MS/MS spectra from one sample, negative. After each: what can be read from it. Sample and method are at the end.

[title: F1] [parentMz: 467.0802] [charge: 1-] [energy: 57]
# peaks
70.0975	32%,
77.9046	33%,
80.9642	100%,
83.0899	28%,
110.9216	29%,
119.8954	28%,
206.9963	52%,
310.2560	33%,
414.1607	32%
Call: Reads as inorganic or metal-containing ion. A better scan would help confirm this. It comes off at 125 s.

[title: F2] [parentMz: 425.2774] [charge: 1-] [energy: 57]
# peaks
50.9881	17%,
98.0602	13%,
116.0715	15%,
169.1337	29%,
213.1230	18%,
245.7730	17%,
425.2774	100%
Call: Ion C21H37N4O5-, likely [M-H]- of C21H38N4O5; structure open. It comes off at 125 s.
Candidates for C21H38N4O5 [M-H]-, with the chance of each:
  CC(C)CC(NC(=O)C(N)C(C)C)C(=O)N1CCCC1C(=O)NC(C(=O)O)C(C)C: 0.11
  CCC(C)C(NC(=O)C(N)C(C)C)C(=O)N1CCCC1C(=O)NC(C(=O)O)C(C)C (in silico): 0.05
  CC(C)CC(N)C(=O)NC(C(=O)N1CCCC1C(=O)NC(C(=O)O)C(C)C)C(C)C (in silico): 0.04
  CCC(C)C(N)C(=O)NC(C(=O)N1CCCC1C(=O)NC(C(=O)O)C(C)C)C(C)C (in silico): 0.03
  not listed: 0.77
Peak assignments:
  425.2774 C21H37N4O5- (precursor)
  213.1230 C10H17N2O3-
  169.1337 C9H17N2O-
  116.0715 C5H10NO2-
  98.0602 C5H8NO-

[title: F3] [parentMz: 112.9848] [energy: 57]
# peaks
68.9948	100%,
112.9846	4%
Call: Likely Trifluoroacetic acid, O=C(O)C(F)(F)F (C2HF3O2, [M-H]-). A better scan would help confirm this. It comes off at 125 s.
Candidates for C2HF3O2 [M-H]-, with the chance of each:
  Trifluoroacetic acid, O=C(O)C(F)(F)F: 0.77
  not listed: 0.23
Peak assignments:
  112.9846 C2F3O2- (precursor)
  68.9948 CF3- (loss of CO2)

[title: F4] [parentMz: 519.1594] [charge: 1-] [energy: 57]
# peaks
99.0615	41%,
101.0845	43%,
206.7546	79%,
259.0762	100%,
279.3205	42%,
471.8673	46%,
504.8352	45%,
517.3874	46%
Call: The ion is C20H31N4O8S2-. Another ion of the same compound would help confirm this. Some main peaks are unassigned, so the spectrum may be mixed. It comes off at 125 s.

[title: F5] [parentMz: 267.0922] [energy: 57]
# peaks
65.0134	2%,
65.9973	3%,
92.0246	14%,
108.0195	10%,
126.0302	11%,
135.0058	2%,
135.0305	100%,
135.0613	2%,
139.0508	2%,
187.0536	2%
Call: Tentative composition C11H15N4O2S-. The spectrum may be mixed. It comes off at 126 s.
Candidates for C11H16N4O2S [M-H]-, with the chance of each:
  CSCCC1NC(=O)C(Cc2cnc[nH]2)NC1=O (in silico): 0.14
  not listed: 0.86
Peak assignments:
  135.0305 C5H3N4O- (loss of C6H12OS)
  126.0302 C4H4N3O2- (loss of C7H11NS)
  108.0195 C4H2N3O- (loss of C7H13NOS)
  92.0246 C4H2N3- (loss of C7H13NO2S)

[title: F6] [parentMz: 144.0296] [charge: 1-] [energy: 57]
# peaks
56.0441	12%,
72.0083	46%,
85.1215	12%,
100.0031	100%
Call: Ion C5H6NO4-, likely [M-H]- of C5H7NO4; structure open. It comes off at 126 s.
Peak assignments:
  100.0031 C3H2NO3- (loss of C2H4O)
  72.0083 C2H2NO2- (loss of C3H4O2)

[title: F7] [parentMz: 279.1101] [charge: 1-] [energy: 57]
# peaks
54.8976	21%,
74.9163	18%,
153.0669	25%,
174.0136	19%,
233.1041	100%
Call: The ion is C12H15N4O4-. A better scan would help confirm this. It comes off at 127 s.
Peak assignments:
  233.1041 C11H13N4O2- (loss of CH2O2)
  153.0669 C7H9N2O2- (loss of C5H6N2O2)

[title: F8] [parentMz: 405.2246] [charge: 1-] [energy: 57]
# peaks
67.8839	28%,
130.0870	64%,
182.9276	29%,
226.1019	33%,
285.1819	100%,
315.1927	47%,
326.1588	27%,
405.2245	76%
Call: Ion C18H33N2O8-, likely [M-H]- of C18H34N2O8; structure open. A better scan would help confirm this. It comes off at 127 s.
Peak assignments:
  405.2245 C18H33N2O8- (precursor)
  326.1588 C16H24NO6- (loss of C2H9NO2)
  315.1927 C15H27N2O5- (loss of C3H6O3)
  285.1819 C14H25N2O4- (loss of C4H8O4)
  130.0870 C6H12NO2-

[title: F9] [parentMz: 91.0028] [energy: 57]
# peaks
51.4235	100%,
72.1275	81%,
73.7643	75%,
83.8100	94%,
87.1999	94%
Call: Reads as inorganic or metal-containing ion. A better scan would help confirm this. It comes off at 128 s.

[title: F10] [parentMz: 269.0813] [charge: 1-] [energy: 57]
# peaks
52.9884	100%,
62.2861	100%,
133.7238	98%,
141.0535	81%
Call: The ion is C11H14ClN4O2-. Another ion of the same compound would help confirm this. Some main peaks are unassigned, so the spectrum may be mixed. It comes off at 128 s.

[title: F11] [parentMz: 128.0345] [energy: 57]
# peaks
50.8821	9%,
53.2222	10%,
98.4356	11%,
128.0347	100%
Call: Tentative composition C5H6NO3-. A better scan would help confirm this. It comes off at 128 s.

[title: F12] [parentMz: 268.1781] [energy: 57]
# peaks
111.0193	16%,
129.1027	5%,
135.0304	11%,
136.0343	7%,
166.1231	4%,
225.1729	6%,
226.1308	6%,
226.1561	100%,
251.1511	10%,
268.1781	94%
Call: Ion C12H22N5O2-, likely [M-H]- of C12H23N5O2; structure open. It comes off at 128 s.
Candidates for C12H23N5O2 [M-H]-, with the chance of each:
  cyclo(L-Leu-Arg), CC(C)CC1NC(=O)C(CCCNC(=N)N)NC1=O: 0.31
  CCC(C)C1NC(=O)C(CCCNC(=N)N)NC1=O (in silico): 0.04
  not listed: 0.65
Peak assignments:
  268.1781 C12H22N5O2- (precursor)
  251.1511 C12H19N4O2- (loss of NH3)
  226.1561 C11H20N3O2- (loss of CH2N2)
  226.1308 C9H16N5O2- (loss of C3H6)
  166.1231 C10H16NO- (loss of C2H6N4O)
  135.0304 C5H3N4O- (loss of C7H19NO)
  129.1027 C6H13N2O- (loss of C6H9N3O)
  111.0193 C4H3N2O2- (loss of C8H19N3)

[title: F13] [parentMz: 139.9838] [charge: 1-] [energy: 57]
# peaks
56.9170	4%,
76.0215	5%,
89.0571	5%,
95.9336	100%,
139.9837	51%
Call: Tentative composition C2H6NO2S2-. It comes off at 128 s.
Candidates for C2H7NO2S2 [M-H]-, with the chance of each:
  Thiotaurine, NCCS(=O)(O)=S: 0.48
  not listed: 0.52
Peak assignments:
  139.9837 C2H6NO2S2- (precursor)
  76.0215 C2H6NS- (loss of O2S)

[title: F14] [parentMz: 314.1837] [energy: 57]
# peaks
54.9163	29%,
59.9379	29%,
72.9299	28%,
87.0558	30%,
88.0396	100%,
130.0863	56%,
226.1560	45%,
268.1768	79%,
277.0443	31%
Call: Tentative composition C13H24N5O4-. Another ion of the same compound would help confirm this. It comes off at 128 s.
Peak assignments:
  268.1768 C12H22N5O2- (loss of CH2O2)
  226.1560 C11H20N3O2- (loss of C2H4N2O2)
  130.0863 C6H12NO2- (loss of C7H12N4O2)
  88.0396 C3H6NO2-
  87.0558 C3H7N2O-

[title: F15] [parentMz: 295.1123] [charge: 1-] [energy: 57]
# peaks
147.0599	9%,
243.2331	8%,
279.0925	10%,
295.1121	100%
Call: Tentative composition C14H19N2O3S-. It comes off at 129 s.
Candidates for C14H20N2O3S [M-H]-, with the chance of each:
  glycyclamide, Cc1ccc(S(=O)(=O)NC(=O)NC2CCCCC2)cc1: 0.11
  not listed: 0.89
Peak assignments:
  295.1121 C14H19N2O3S- (precursor)
  147.0599 C5H11N2OS- (loss of C9H8O2)

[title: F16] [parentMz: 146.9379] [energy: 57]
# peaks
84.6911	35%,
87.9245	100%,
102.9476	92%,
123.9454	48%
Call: Likely iron adduct ion: FeC2H3O4-. It comes off at 129 s.

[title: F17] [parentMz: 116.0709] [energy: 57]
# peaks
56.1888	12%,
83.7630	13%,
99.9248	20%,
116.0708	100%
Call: The ion is C5H10NO2-. A better scan would help confirm this. It comes off at 129 s.

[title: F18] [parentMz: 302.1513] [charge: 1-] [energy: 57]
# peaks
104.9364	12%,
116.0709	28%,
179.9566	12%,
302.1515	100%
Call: Tentative composition C16H20N3O3-. A better scan would help confirm this. It comes off at 130 s.
Candidates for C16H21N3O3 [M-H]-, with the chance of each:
  tryptophylvaline, CC(C)C(NC(=O)C(N)Cc1c[nH]c2ccccc12)C(=O)O: 0.27
  not listed: 0.73
Peak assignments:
  302.1515 C16H20N3O3- (precursor)
  116.0709 C5H10NO2- (loss of C11H10N2O)

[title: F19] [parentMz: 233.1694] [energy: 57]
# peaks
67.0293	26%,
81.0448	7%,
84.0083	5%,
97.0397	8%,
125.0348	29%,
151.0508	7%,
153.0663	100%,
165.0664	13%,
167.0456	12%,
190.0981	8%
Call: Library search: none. Formula: undetermined. The spectrum may be mixed. It comes off at 130 s.

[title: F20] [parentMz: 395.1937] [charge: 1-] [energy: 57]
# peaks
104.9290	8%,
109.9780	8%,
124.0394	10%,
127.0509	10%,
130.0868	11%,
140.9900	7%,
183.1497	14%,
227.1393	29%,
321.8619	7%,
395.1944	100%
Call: Ion C18H27N4O6-, likely [M-H]- of C18H28N4O6; structure open. It comes off at 130 s.
Candidates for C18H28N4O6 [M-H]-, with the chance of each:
  CCC(C)C(NC(=O)C1CCCN1C(=O)CNC(=O)C1CCC(=O)N1)C(=O)O (in silico): 0.10
  CC(C)CC(NC(=O)C1CCCN1C(=O)CNC(=O)C1CCC(=O)N1)C(=O)O (in silico): 0.07
  not listed: 0.83
Peak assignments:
  395.1944 C18H27N4O6- (precursor)
  227.1393 C11H19N2O3- (loss of C7H8N2O3)
  183.1497 C10H19N2O-
  130.0868 C6H12NO2-
  127.0509 C5H7N2O2-
  124.0394 C6H6NO2-

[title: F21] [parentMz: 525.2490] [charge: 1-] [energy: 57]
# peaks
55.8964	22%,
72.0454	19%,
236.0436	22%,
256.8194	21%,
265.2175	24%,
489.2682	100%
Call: Ion C25H38ClN4O6-, likely [M+Cl]- of C25H38N4O6; structure open. Another ion of the same compound would help confirm this. It comes off at 131 s.
Peak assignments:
  489.2682 C25H37N4O6- (loss of HCl)
  265.2175 C17H29O2-
  72.0454 C3H6NO-

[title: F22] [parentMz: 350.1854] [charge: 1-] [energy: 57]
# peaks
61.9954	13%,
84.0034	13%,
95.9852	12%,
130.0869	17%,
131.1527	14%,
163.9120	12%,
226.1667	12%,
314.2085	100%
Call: Ion C15H29ClN3O4-, likely [M+Cl]- of C15H29N3O4; structure open. A better scan would help confirm this. It comes off at 131 s.
Candidates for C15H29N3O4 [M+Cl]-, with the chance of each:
  Leu-Leu-Ala, CC(C)CC(N)C(=O)NC(CC(C)C)C(=O)NC(C)C(=O)O: 0.08
  Ile-Ile-Ala, CCC(C)C(N)C(=O)NC(C(=O)NC(C)C(=O)O)C(C)CC: 0.06
  Leu-Ile-Ala, CCC(C)C(NC(=O)C(N)CC(C)C)C(=O)NC(C)C(=O)O: 0.04
  Ile-Leu-Ala, CCC(C)C(N)C(=O)NC(CC(C)C)C(=O)NC(C)C(=O)O: 0.03
  Ile-Ala-Leu, CCC(C)C(N)C(=O)NC(C)C(=O)NC(CC(C)C)C(=O)O: 0.03
  not listed: 0.76
Peak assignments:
  314.2085 C15H28N3O4- (loss of HCl)
  130.0869 C6H12NO2-
  95.9852 CH3ClNO2-

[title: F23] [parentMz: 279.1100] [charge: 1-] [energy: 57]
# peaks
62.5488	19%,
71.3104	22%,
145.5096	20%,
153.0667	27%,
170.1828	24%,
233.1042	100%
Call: Tentative composition C12H15N4O4-. It comes off at 131 s.
Peak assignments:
  233.1042 C11H13N4O2- (loss of CH2O2)
  153.0667 C7H9N2O2- (loss of C5H6N2O2)

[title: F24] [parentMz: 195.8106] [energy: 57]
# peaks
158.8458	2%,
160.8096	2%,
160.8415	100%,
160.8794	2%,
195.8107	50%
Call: Reads as inorganic or metal-containing ion. A better scan would help confirm this. It comes off at 131 s.

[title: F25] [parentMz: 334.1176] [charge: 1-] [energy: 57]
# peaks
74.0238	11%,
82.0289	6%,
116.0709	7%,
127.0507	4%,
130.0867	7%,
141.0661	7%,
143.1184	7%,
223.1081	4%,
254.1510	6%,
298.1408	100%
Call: Ion C13H21ClN3O5-, likely [M+Cl]- of C13H21N3O5; structure open. It comes off at 132 s.
Candidates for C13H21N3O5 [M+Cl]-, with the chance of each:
  CC(C)CC(NC(=O)C1CCC(=O)N1)C(=O)NCC(=O)O (in silico): 0.14
  CCC(C)C(NC(=O)C1CCC(=O)N1)C(=O)NCC(=O)O (in silico): 0.05
  not listed: 0.81
Peak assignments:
  298.1408 C13H20N3O5- (loss of HCl)
  254.1510 C12H20N3O3- (loss of CHClO2)
  143.1184 C7H15N2O- (loss of C6H6ClNO4)
  141.0661 C6H9N2O2- (loss of C7H12ClNO3)
  130.0867 C6H12NO2-
  127.0507 C5H7N2O2-
  116.0709 C5H10NO2-
  82.0289 C4H4NO-
  74.0238 C2H4NO2-

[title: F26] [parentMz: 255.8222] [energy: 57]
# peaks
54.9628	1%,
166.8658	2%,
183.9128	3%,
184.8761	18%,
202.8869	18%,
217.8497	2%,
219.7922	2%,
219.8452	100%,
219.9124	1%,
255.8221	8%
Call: Reads as inorganic or metal-containing ion. It comes off at 132 s.

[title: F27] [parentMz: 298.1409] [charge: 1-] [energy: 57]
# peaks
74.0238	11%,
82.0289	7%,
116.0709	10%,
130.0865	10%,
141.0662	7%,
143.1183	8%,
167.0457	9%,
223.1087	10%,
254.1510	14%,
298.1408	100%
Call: Ion C13H20N3O5-, likely [M-H]- of C13H21N3O5; structure open. It comes off at 132 s.
Peak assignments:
  298.1408 C13H20N3O5- (precursor)
  254.1510 C12H20N3O3- (loss of CO2)
  223.1087 C11H15N2O3- (loss of C2H5NO2)
  167.0457 C7H7N2O3- (loss of C6H13NO2)
  143.1183 C7H15N2O- (loss of C6H5NO4)
  141.0662 C6H9N2O2- (loss of C7H11NO3)
  130.0865 C6H12NO2- (loss of C7H8N2O3)
  116.0709 C5H10NO2- (loss of C8H10N2O3)
  82.0289 C4H4NO-
  74.0238 C2H4NO2-

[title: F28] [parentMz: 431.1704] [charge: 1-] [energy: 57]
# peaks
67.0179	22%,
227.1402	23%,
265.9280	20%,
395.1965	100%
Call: The ion is C18H28ClN4O6-. Another ion of the same compound would help confirm this. It comes off at 132 s.

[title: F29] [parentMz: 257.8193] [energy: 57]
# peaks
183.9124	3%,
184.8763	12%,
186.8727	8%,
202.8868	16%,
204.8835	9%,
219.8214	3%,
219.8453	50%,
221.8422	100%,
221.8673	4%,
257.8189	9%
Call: Reads as inorganic or metal-containing ion. It comes off at 132 s.

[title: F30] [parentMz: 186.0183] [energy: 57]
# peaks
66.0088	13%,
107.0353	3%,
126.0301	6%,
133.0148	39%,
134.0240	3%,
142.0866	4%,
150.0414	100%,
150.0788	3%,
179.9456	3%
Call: Likely guanine, Nc1nc(O)c2[nH]cnc2n1 (C5H5N5O, [M+Cl]-). It comes off at 132 s.
Candidates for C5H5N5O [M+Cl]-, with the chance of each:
  guanine, Nc1nc(O)c2[nH]cnc2n1: 0.86
  not listed: 0.14
Peak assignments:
  150.0414 C5H4N5O- (loss of HCl)

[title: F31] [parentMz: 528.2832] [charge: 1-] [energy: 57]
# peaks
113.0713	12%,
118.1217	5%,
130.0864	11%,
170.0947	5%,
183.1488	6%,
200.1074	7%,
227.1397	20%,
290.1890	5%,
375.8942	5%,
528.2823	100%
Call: [M-H]- of C27H39N5O6; a weak lead is CCC(C)C(NC(=O)C1CCCN1C(=O)C(Cc1ccccc1)NC(=O)C1CCCN1C(=O)CN)C(=O)O or something close to it. Class: Polypeptides. A better scan would help confirm this. It comes off at 132 s.
Candidates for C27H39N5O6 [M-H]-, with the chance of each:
  CC(C)CC(NC(=O)C1CCCN1C(=O)C(Cc1ccccc1)NC(=O)C1CCCN1C(=O)CN)C(=O)O: 0.15
  CCC(C)C(NC(=O)C1CCCN1C(=O)C(Cc1ccccc1)NC(=O)C1CCCN1C(=O)CN)C(=O)O: 0.08
  not listed: 0.77
Peak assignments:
  528.2823 C27H38N5O6- (precursor)
  290.1890 C21H24N-
  227.1397 C11H19N2O3-
  200.1074 C13H14NO-
  183.1488 C10H19N2O-
  130.0864 C6H12NO2-
  113.0713 C5H9N2O-

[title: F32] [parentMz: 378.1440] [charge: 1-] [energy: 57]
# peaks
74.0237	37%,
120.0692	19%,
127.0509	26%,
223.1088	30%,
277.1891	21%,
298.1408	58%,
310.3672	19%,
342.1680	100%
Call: The ion is C15H25ClN3O6-. Another ion of the same compound would help confirm this. It comes off at 133 s.

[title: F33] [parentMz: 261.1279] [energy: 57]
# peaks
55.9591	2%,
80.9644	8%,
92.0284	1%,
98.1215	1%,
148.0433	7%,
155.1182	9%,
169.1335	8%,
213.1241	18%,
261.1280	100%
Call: [M-H]- of C11H22N2O3S; a weak lead is Leu-met, CSCCC(NC(=O)C(N)CC(C)C)C(=O)O or something close to it. It comes off at 133 s.
Candidates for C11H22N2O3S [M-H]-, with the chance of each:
  H-Ile-Met-OH, CCC(C)C(N)C(=O)NC(CCSC)C(=O)O: 0.18
  Leu-met, CSCCC(NC(=O)C(N)CC(C)C)C(=O)O: 0.18
  not listed: 0.64
Peak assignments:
  261.1280 C11H21N2O3S- (precursor)
  213.1241 C10H17N2O3- (loss of CH4S)
  169.1335 C9H17N2O- (loss of C2H4O2S)
  155.1182 C8H15N2O- (loss of C3H6O2S)
  148.0433 C5H10NO2S- (loss of C6H11NO)
  80.9644 HO3S- (loss of C11H20N2)

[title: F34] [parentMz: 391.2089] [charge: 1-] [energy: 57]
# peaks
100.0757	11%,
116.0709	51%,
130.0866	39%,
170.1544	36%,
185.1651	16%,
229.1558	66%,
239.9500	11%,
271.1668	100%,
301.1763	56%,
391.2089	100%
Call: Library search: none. Ranked ion formulas (unconfirmed): C17H31N2O8- (85% of fragment height). Losses from the precursor: C6H10O5 to 229.1558. It comes off at 134 s.

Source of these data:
Mass spectrometer: Thermo Q Exactive HF hybrid Orbitrap
Medium: Brain Heart Infusion
Dose: 20 µM
Treatment: Carisoprodol
Material: bacterial growth medium
Run type: medium control
Run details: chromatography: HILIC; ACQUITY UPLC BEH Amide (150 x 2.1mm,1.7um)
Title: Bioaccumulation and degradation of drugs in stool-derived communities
